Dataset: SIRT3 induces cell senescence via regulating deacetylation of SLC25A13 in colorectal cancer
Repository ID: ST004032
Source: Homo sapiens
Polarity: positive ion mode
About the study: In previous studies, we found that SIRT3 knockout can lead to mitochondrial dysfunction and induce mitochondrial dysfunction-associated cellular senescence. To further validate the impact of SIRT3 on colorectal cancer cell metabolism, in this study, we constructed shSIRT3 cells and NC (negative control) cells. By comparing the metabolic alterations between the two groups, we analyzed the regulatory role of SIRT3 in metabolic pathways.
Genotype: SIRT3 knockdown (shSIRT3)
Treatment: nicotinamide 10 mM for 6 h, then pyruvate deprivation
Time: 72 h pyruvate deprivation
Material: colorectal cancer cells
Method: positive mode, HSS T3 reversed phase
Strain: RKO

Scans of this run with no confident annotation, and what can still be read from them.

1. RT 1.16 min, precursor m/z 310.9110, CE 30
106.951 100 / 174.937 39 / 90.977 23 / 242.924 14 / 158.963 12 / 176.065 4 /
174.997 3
Reads as inorganic or metal-containing ion.

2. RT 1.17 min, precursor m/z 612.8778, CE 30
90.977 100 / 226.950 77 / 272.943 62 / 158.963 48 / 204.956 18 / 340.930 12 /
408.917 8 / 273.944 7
Reads as inorganic or metal-containing ion.

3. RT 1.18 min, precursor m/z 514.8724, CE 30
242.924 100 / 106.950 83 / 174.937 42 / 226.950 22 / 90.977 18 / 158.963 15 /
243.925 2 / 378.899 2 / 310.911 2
Reads as inorganic or metal-containing ion.

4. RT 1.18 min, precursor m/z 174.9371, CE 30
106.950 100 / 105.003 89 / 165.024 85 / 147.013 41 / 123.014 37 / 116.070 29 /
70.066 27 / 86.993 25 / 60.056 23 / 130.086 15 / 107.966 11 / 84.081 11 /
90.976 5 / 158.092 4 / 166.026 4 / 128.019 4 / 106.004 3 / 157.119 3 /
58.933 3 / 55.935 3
No annotation.

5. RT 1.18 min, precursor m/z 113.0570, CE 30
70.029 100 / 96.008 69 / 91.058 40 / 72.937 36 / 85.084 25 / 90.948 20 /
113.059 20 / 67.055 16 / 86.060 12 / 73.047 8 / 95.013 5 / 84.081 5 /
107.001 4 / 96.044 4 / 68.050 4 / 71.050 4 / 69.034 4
Fragments with one fitting formula: 70.029 C3H4NO+.

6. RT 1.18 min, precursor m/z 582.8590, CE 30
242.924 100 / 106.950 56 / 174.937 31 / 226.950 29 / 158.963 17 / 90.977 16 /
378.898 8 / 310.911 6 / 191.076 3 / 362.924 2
Reads as inorganic or metal-containing ion.

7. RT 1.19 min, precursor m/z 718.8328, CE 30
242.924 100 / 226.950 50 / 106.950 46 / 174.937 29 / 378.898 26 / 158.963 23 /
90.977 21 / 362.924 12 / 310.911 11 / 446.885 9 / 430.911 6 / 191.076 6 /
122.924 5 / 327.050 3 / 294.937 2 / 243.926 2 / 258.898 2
Probably not a sample metabolite as such: salt cluster ion, C10H10O20Na10K+.

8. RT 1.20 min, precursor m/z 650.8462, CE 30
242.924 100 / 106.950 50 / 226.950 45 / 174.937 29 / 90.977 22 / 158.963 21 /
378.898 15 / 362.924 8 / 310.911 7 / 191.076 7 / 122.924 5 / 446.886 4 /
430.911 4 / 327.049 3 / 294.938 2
Reads as inorganic or metal-containing ion.

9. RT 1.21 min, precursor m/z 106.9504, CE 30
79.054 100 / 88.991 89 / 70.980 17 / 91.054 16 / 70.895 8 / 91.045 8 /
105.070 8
Unknown.

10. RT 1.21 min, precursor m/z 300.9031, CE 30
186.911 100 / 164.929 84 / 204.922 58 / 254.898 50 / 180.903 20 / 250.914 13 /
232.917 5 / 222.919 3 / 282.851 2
Reads as inorganic or metal-containing ion.

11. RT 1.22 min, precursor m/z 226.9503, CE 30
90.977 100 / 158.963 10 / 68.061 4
Probably not a sample metabolite as such: salt cluster ion, C3H3O6Na4+. This scan alone may not settle the call.

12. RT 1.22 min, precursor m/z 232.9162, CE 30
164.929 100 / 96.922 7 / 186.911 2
Reads as inorganic or metal-containing ion.

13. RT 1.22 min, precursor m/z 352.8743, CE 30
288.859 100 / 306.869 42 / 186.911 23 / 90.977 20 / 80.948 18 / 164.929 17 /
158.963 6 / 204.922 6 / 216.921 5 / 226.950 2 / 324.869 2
Reads as inorganic or metal-containing ion.

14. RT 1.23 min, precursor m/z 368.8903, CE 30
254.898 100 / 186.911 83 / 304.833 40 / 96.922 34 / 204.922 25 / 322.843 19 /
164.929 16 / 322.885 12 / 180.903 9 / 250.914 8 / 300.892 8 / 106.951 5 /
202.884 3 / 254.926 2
Reads as inorganic or metal-containing ion.

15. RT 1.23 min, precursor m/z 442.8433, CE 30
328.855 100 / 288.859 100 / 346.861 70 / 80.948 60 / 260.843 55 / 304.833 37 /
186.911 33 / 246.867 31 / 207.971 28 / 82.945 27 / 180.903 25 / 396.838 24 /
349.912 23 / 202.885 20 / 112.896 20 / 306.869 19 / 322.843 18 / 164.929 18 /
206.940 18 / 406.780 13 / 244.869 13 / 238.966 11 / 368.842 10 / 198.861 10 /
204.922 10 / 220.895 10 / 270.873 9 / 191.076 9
Reads as inorganic or metal-containing ion.

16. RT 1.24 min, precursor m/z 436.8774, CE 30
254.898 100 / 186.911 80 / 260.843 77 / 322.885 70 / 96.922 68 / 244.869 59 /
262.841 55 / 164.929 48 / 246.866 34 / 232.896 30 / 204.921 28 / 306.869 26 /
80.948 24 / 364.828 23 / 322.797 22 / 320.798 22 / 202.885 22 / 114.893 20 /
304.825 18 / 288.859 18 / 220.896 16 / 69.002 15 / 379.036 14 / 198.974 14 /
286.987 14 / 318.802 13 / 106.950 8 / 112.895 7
Reads as inorganic or metal-containing ion.

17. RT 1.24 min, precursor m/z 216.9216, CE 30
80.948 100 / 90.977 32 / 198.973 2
Probably not a sample metabolite as such: salt cluster ion, C2H2O4ClNa4+.

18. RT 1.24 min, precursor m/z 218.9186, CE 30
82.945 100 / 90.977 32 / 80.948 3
Ion formula probably C3HCl2F3NaO2+.
Candidates for C3HCl2F3O2 [M+Na]+, with the chance of each: dichloromethyl 2,2,2-trifluoroacetate, O=C(OC(Cl)Cl)C(F)(F)F, p=0.36 | not listed, p=0.64
Peaks: 82.945 = CHCl2+ (C2F3NaO2 lost)

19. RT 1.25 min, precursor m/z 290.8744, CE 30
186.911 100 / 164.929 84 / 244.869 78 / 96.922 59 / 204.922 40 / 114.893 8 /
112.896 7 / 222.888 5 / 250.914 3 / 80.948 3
Reads as inorganic or metal-containing ion.
